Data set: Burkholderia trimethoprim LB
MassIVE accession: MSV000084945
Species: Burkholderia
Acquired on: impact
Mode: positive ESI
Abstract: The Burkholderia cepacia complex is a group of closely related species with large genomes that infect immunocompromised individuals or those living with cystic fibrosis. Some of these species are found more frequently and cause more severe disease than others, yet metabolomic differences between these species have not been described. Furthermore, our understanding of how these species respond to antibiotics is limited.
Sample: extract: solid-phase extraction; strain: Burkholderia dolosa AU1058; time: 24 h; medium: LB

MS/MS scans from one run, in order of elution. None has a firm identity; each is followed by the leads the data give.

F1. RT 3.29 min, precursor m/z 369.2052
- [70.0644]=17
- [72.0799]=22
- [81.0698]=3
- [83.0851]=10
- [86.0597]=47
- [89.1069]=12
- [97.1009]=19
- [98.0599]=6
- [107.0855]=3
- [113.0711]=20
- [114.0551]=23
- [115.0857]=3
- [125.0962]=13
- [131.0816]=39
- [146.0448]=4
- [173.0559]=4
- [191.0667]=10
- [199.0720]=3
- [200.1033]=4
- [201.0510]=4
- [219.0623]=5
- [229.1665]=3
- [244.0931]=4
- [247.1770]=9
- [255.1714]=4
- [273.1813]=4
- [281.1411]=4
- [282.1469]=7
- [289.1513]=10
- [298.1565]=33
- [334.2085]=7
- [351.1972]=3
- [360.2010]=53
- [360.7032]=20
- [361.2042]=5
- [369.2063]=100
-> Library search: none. No confident formula. Low-mass fragments fit 146.0448 C5H8NO4+, 131.0816 C5H11N2O2+, 125.0962 C8H13O+, 114.0551 C5H8NO2+, 113.0711 C5H9N2O+, 107.0855 C8H11+, 98.0599 C5H8NO+, 97.1009 C7H13+, 89.1069 C4H13N2+, 86.0597 C4H8NO+, 83.0851 C6H11+, 81.0698 C6H9+.

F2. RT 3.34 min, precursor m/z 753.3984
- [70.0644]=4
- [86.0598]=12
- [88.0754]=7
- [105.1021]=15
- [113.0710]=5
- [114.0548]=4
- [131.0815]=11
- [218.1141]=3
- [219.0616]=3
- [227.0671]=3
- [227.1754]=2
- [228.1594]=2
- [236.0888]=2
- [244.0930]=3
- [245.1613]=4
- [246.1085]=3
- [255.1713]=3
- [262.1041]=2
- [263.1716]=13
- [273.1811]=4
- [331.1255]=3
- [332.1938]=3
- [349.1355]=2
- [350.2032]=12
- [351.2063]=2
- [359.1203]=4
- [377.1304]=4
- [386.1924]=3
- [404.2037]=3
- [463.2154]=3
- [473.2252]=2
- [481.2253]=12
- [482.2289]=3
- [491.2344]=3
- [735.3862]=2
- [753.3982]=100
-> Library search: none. No confident formula. Precursor loses H2O to 735.3862. Low-mass fragments fit 131.0815 C5H11N2O2+, 114.0548 C5H8NO2+, 113.0710 C5H9N2O+, 105.1021 C4H13N2O+, 88.0754 C4H10NO+, 86.0598 C4H8NO+.

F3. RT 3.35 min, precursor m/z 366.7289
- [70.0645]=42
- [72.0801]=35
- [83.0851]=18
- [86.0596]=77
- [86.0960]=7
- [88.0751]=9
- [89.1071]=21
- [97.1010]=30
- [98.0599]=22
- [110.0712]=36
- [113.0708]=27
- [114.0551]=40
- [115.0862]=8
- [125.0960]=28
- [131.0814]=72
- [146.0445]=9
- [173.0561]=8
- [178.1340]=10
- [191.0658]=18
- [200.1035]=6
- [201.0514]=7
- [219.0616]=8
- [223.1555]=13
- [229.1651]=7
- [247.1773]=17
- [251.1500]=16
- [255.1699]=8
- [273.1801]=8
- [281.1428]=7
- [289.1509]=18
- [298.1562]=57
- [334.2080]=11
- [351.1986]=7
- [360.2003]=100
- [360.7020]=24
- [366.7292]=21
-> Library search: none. No confident formula. Low-mass fragments fit 146.0445 C5H8NO4+, 131.0814 C5H11N2O2+, 125.0960 C8H13O+, 115.0862 C5H11N2O+, 114.0551 C5H8NO2+, 113.0708 C5H9N2O+, 110.0712 C5H8N3+, 98.0599 C5H8NO+, 97.1010 C7H13+, 89.1071 C4H13N2+, 86.0960 C5H12N+, 86.0596 C4H8NO+, 83.0851 C6H11+. Commonly read as 110.0712 (histidine immonium), though other structures fit.

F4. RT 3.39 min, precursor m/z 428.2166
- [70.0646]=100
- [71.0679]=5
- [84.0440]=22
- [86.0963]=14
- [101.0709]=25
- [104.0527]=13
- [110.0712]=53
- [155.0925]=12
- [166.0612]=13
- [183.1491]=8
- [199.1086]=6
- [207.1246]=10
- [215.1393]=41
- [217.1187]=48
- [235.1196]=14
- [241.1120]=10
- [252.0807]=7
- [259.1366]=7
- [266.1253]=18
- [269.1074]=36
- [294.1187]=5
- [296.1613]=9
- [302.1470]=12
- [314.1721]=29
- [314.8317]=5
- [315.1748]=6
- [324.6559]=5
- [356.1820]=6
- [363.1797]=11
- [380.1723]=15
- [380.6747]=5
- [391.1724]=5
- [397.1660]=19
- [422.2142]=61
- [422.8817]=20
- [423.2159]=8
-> Best ion formula, uncertain: C23H30N3O5+. Possibly formed in the source.
Annotated peaks: 380.1723 C22H24N2O4+•; 363.1797 C18H25N3O5+•; 296.1613 C14H22N3O4+; 266.1253 C13H18N2O4+•; 235.1196 C13H17NO3+•; 217.1187 C9H17N2O4+; 215.1393 C10H19N2O3+; 207.1246 C12H17NO2+•; 199.1086 C9H15N2O3+; 166.0612 C7H8N3O2+; 110.0712 C5H8N3+; 101.0709 C4H9N2O+; 86.0963 C5H12N+; 84.0440 C4H6NO+; 70.0646 C4H8N+

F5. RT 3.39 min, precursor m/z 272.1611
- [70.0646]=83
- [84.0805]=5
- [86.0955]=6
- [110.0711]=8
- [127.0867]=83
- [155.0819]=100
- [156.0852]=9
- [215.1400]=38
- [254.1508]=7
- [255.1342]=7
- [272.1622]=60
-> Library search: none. No confident formula. Low-mass fragments fit 155.0819 C7H11N2O2+, 127.0867 C6H11N2O+, 110.0711 C5H8N3+.

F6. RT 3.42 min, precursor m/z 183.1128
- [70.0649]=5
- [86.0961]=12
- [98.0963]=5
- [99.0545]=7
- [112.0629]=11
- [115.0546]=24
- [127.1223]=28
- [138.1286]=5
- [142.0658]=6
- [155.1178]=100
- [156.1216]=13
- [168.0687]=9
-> Ion C9H15N2O2+, likely [M+H]+ of C9H14N2O2; structure open.
Annotated peaks: 155.1178 C8H15N2O+ (loss of CO); 127.1223 C7H15N2+ (loss of C2O2); 99.0545 C4H7N2O+ (loss of C5H8O); 98.0963 C6H12N+ (loss of C3H3NO2); 86.0961 C5H12N+ (loss of C4H3NO2); 70.0649 C4H8N+
Candidates for C9H14N2O2 [M+H]+, with the chance of each: Cyclo(dehydroala-Leu), C=C1NC(=O)C(CC(C)C)NC1=O, p=0.25; Brevibactin B, CC=C1NC(=O)C(C(C)C)NC1=O, p=0.04; not listed, p=0.71

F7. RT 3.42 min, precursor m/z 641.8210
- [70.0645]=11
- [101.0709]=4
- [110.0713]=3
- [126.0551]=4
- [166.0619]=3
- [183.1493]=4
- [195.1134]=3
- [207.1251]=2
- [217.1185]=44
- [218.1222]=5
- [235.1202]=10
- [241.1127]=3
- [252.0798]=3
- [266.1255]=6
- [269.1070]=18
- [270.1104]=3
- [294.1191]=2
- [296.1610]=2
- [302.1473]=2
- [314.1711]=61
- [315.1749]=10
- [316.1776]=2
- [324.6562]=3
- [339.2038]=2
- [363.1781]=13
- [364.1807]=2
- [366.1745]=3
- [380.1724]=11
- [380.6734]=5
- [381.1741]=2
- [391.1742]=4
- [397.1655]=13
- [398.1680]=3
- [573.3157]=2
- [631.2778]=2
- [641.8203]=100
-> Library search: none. No confident formula. Low-mass fragments fit 126.0551 C6H8NO2+, 110.0713 C5H8N3+, 101.0709 C4H9N2O+.

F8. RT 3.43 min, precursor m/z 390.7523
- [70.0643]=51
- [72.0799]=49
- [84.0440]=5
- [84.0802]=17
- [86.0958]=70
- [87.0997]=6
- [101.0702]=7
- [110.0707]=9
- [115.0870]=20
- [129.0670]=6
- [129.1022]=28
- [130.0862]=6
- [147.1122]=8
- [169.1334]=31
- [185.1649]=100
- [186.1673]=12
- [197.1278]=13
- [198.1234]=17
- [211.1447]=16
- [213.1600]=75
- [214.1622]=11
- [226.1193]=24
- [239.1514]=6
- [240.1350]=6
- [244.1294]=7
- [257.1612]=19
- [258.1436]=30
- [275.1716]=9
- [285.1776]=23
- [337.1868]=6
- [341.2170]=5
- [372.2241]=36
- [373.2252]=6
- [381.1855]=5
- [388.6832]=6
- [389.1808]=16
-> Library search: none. No confident formula. Low-mass fragments fit 169.1334 C9H17N2O+, 130.0862 C6H12NO2+, 129.1022 C6H13N2O+, 115.0870 C5H11N2O+, 84.0440 C4H6NO+.
